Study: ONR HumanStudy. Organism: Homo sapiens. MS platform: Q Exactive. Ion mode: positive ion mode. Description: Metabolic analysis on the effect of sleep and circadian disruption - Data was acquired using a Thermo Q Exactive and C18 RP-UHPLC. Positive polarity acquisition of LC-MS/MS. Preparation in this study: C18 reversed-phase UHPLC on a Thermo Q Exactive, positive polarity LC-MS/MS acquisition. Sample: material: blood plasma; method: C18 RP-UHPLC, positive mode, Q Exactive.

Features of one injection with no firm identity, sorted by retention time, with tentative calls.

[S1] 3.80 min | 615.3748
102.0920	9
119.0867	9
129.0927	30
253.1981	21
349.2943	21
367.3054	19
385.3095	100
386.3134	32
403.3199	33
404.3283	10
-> Ion C32H55O11+, likely [M+H]+ of C32H54O11; structure open. A better scan would help confirm this. Estimated probability 0.87.
Peak formulas, by exact mass: 403.3199 C26H43O3+; 385.3095 C26H41O2+; 349.2943 C19H41O5+

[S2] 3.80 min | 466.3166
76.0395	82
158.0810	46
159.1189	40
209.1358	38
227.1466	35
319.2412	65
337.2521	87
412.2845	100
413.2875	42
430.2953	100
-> [M+H]+ of C26H43NO6; best candidate, uncertain: glycohyocholic acid, CC(CCC(=O)NCC(=O)O)C1CCC2C3C(O)C(O)C4CC(O)CCC4(C)C3CCC12C. Likely class: Steroids and steroid derivatives. Estimated probability 0.66.
Candidates for C26H43NO6 [M+H]+, with the chance of each: glycohyocholic acid, CC(CCC(=O)NCC(=O)O)C1CCC2C3C(O)C(O)C4CC(O)CCC4(C)C3CCC12C (0.66); something else (0.34)
Peak formulas, by exact mass: 430.2953 C26H40NO4+; 412.2845 C26H38NO3+; 337.2521 C24H33O+; 319.2412 C24H31+; 158.0810 C7H12NO3+; 76.0395 C2H6NO2+

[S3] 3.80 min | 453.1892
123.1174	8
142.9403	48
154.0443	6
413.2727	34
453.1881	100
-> Best ion formula, uncertain: C24H30NaO7+. Another ion of the same compound would help confirm this.

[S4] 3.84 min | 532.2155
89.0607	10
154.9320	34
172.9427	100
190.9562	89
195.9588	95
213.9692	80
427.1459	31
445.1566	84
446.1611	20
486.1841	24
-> By mass alone: 89.0607 C4H9O2+.

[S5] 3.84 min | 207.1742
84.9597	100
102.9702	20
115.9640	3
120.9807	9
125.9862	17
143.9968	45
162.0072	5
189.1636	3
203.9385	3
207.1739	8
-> Best ion formula, uncertain: C14H23O+. A better scan would help confirm this. Much of the strong signal is not assigned to this ion.

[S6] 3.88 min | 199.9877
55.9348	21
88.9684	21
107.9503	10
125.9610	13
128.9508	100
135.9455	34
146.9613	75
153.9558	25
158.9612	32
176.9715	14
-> Reads as inorganic or metal-containing ion. Estimated probability 0.80.

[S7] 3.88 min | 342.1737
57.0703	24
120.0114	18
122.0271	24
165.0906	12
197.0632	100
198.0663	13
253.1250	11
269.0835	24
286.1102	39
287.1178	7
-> Ion C17H28NO4S+, likely [M+H]+ of C17H27NO4S; structure open. Likely class: Carboxylic acids and derivatives. Estimated probability 0.77.
Candidates for C17H27NO4S [M+H]+, with the chance of each: CC(C)(C)c1cc(C(C)(C)C)c(SCC(N)C(=O)O)c(O)c1O (0.09); CC(C)(C)c1cc(O)c(C(C)(C)C)c(SCC(N)C(=O)O)c1O (in silico) (0.03); something else (0.88)
Peak formulas, by exact mass: 286.1102 C13H20NO4S+; 269.0835 C13H17O4S+; 253.1250 C14H21O2S+; 197.0632 C10H13O2S+; 165.0906 C10H13O2+; 122.0271 C3H8NO2S+; 120.0114 C3H6NO2S+; 57.0703 C4H9+

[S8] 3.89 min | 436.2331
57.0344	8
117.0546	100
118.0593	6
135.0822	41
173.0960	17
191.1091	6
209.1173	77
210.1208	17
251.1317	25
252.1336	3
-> Best ion formula, uncertain: C23H34NO7+. Another ion of the same compound would help confirm this. Estimated probability 0.62.
Peak formulas, by exact mass: 209.1173 C12H17O3+; 173.0960 C12H13O+; 117.0546 C5H9O3+; 57.0344 C3H5O+

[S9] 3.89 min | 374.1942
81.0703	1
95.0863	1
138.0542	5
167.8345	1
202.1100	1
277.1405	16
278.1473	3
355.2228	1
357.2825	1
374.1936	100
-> Ion C19H29NNaO5+, likely [M+Na]+ of C19H29NO5; structure open. Likely class: Carboxylic acids and derivatives. Estimated probability 0.88.
Peak formulas, by exact mass: 374.1936 precursor; 277.1405 C14H22NaO4+; 138.0542 C7H8NO2+; 95.0863 C7H11+; 81.0703 C6H9+

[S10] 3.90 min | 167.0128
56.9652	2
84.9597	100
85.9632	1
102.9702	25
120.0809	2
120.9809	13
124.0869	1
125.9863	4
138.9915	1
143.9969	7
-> Reads as inorganic or metal-containing ion. Estimated probability 0.80.

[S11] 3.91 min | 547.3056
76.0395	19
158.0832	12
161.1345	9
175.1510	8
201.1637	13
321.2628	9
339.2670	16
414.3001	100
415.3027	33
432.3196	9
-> Ion C26H47N2O8S+, likely [M+NH4]+ of C26H43NO8S; structure open.

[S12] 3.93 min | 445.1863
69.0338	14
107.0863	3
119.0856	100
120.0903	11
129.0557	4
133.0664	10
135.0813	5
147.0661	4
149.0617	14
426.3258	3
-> Ion C24H29O8+, likely [M+H]+ of C24H28O8; structure open. Estimated probability 0.75.
Peak formulas, by exact mass: 147.0661 C6H11O4+; 135.0813 C9H11O+; 119.0856 C9H11+; 69.0338 C4H5O+

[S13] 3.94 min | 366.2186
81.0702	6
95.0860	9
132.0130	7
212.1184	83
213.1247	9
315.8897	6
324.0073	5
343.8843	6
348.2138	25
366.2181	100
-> Ion C22H28N3O2+, likely [M+H]+ of C22H27N3O2; structure open. A better scan would help confirm this. Estimated probability 0.71.
Candidates for C22H27N3O2 [M+H]+, with the chance of each: CC(=O)CCCCCCC(=O)NC(=Nc1ccccc1)Nc1ccccc1 (in silico) (0.11); something else (0.89)
Peak formulas, by exact mass: 366.2181 precursor; 212.1184 C13H14N3+; 95.0860 C7H11+; 81.0702 C6H9+

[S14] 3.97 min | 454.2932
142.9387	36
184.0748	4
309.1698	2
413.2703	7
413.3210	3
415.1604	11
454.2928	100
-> Composition C26H41NNaO4+; not identified further. Another ion of the same compound would help confirm this.

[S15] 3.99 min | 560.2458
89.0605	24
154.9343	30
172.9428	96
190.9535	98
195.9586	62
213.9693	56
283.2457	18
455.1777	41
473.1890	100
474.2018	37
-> By mass alone: 89.0605 C4H9O2+.

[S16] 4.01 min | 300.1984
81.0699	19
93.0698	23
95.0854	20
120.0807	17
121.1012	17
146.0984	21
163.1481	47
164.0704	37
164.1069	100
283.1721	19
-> Best ion formula, uncertain: C16H30NO2S+. A better scan would help confirm this. Estimated probability 0.78.
Peak formulas, by exact mass: 283.1721 C16H27O2S+; 164.1069 C10H14NO+; 163.1481 C12H19+; 121.1012 C9H13+; 120.0807 C8H10N+; 95.0854 C7H11+; 93.0698 C7H9+; 81.0699 C6H9+

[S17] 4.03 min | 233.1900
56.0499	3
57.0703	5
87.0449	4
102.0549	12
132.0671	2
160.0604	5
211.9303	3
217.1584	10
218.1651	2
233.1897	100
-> Best ion formula, uncertain: C16H25O+. This spectrum alone may not be enough to confirm it.

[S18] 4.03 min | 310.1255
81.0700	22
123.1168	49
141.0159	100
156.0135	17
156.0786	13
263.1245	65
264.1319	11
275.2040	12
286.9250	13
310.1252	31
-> Best ion formula, uncertain: C13H21NNaO6+. Estimated probability 0.62.
Peak formulas, by exact mass: 310.1252 precursor; 156.0786 C9H11NNa+; 141.0159 C4H6NaO4+; 123.1168 C9H15+; 81.0700 C6H9+

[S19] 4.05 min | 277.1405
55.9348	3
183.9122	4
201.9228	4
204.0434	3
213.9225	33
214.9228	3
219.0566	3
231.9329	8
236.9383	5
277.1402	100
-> Best ion formula, uncertain: C14H22NaO4+. Another ion of the same compound would help confirm this.

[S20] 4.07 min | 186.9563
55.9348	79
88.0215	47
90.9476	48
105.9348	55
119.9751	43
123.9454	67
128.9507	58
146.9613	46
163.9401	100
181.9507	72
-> Reads as inorganic or metal-containing ion. Estimated probability 0.80.

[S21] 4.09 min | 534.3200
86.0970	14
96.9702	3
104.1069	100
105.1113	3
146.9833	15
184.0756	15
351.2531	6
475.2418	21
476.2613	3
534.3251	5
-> A weak lead: LPC 16:0;O, C24H50NO8P, [M+Na]+. Estimated probability 0.97.
Peak formulas, by exact mass: 475.2418 C21H41NaO8P+; 351.2531 C21H35O4+; 184.0756 C12H10NO+; 146.9833 C4H4O4P+; 104.1069 C5H14NO+; 86.0970 C5H12N+

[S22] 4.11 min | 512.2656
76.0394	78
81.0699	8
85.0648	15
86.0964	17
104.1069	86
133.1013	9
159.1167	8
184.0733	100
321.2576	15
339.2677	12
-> By mass alone: 159.1167 C12H15+, 133.1013 C10H13+, 104.1069 C5H14NO+, 86.0964 C5H12N+, 81.0699 C6H9+, 76.0394 C2H6NO2+. Candidate ion formulas, none certain: C29H38NO7+ 0.19.

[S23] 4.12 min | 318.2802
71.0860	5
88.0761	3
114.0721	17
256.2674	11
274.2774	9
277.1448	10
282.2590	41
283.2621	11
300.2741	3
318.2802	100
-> Losses from the precursor: 2 H2O to 282.2590. By mass alone: 88.0761 C4H10NO+, 71.0860 C5H11+.

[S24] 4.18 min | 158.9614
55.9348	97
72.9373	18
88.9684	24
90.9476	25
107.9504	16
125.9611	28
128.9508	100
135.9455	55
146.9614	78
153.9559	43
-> Reads as inorganic or metal-containing ion. Estimated probability 0.80.

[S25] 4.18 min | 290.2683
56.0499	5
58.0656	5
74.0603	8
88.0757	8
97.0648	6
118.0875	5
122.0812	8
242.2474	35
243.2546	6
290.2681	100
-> Ion C16H36NO3+, likely [M+H]+ of C16H35NO3; structure open. Estimated probability 0.89.
Candidates for C16H35NO3 [M+H]+, with the chance of each: N,N-bis(2-hydroxyethyl)dodecan-1-amine oxide, CCCCCCCCCCCC[N+]([O-])(CCO)CCO (0.49); something else (0.51)
Peak formulas, by exact mass: 290.2681 precursor; 242.2474 C15H32NO+; 122.0812 C4H12NO3+; 97.0648 C6H9O+; 88.0757 C4H10NO+; 74.0603 C3H8NO+; 58.0656 C3H8N+; 56.0499 C3H6N+

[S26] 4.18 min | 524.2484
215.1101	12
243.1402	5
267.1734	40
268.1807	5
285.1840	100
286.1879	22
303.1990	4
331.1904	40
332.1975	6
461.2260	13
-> Ion C26H38NO10+, likely [M+NH4]+ of C26H34O10; structure open. Likely class: Prenol lipids. Estimated probability 0.88.
Peak formulas, by exact mass: 461.2260 C21H35NO10+•; 331.1904 C20H27O4+; 285.1840 C19H25O2+; 267.1734 C19H23O+

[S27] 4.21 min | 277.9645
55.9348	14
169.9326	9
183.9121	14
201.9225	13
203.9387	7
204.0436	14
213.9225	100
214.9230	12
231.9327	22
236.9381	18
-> Reads as inorganic or metal-containing ion. Estimated probability 0.80.

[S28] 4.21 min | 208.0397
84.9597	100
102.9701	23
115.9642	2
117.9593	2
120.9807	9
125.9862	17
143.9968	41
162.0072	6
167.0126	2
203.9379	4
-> Reads as calcium adduct ion (CaC7H10N3O2+). Estimated probability 0.80.

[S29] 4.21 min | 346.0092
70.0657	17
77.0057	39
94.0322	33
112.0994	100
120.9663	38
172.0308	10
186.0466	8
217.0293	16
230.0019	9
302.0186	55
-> Reads as iron adduct ion (FeC10H14N2O8+). A better scan would help confirm this. Estimated probability 0.64.

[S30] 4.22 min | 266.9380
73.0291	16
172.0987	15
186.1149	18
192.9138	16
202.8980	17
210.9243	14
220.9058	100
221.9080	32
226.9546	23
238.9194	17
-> Reads as inorganic or metal-containing ion. Estimated probability 0.80.

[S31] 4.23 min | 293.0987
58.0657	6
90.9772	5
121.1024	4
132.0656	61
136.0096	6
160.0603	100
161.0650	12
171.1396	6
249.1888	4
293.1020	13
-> [M+H]+ of C10H16N2O8, probably EDTA, O=C(O)CN(CCN(CC(=O)O)CC(=O)O)CC(=O)O. A better scan would help confirm this. Estimated probability 0.79.
Candidates for C10H16N2O8 [M+H]+, with the chance of each: EDTA, O=C(O)CN(CCN(CC(=O)O)CC(=O)O)CC(=O)O (0.79); something else (0.21)
Peak formulas, by exact mass: 160.0603 C6H10NO4+ (*CCN(CC(=O)O)CC(=O)O); 132.0656 C5H10NO3+; 58.0657 C3H8N+

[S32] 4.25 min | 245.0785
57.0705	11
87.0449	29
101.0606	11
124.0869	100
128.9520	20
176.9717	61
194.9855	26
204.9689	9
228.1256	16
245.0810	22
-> Composition C12H14NaO4+; not identified further. Another ion of the same compound would help confirm this.

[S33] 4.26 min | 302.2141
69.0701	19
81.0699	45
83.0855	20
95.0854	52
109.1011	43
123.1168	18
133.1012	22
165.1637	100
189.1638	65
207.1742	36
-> Best ion formula, uncertain: C16H32NO2S+. Estimated probability 0.81.
Peak formulas, by exact mass: 207.1742 C14H23O+; 189.1638 C14H21+; 165.1637 C12H21+; 133.1012 C10H13+; 123.1168 C9H15+; 109.1011 C8H13+; 95.0854 C7H11+; 83.0855 C6H11+; 81.0699 C6H9+; 69.0701 C5H9+

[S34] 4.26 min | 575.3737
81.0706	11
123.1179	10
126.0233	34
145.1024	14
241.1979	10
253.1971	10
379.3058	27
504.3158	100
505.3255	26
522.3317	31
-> By mass alone: 81.0706 C6H9+.
